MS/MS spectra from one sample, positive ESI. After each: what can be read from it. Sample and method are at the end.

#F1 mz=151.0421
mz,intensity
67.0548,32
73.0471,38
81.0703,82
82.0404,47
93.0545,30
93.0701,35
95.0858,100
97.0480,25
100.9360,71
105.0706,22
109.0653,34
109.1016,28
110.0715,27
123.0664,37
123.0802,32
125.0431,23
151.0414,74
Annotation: Small ions: 93.0545 C3H9O3+. RT = 16 s

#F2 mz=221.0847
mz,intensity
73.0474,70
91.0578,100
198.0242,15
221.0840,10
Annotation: Likely metal adduct ion. This scan alone may not settle the call. RT = 18 s

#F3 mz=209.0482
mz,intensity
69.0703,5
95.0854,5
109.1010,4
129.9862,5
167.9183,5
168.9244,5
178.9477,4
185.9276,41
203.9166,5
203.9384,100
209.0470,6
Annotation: Likely inorganic or metal-containing ion. RT = 18 s

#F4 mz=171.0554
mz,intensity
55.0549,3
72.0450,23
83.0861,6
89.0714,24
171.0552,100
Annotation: Small ions: 89.0714 C3H9N2O+, 55.0549 C4H7+. RT = 19 s

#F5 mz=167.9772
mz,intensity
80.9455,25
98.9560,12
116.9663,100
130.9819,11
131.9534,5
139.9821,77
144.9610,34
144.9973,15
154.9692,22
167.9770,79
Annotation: Likely inorganic or metal-containing ion. RT = 20 s

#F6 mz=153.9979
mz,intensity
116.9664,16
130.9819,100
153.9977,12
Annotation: Likely inorganic or metal-containing ion. RT = 20 s

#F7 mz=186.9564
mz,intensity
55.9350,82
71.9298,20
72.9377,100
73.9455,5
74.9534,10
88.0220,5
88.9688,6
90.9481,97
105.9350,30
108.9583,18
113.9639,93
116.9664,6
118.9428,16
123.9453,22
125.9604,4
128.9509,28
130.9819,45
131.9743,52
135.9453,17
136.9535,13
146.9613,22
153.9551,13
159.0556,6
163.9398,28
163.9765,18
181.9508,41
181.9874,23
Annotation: Likely inorganic or metal-containing ion. RT = 20 s

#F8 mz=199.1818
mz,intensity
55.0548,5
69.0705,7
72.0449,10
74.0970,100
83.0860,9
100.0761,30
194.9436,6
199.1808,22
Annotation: Small ions: 100.0761 C5H10NO+, 83.0860 C6H11+, 74.0970 C4H12N+, 72.0449 C3H6NO+, 69.0705 C5H9+. RT = 21 s

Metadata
Instrument: Q Exactive HF
Preparation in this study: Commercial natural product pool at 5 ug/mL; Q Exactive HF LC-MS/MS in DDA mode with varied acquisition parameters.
Sample: method: DDA, MS2 resolution 15K; dose: 5 ug/mL; material: commercial natural products pool
Data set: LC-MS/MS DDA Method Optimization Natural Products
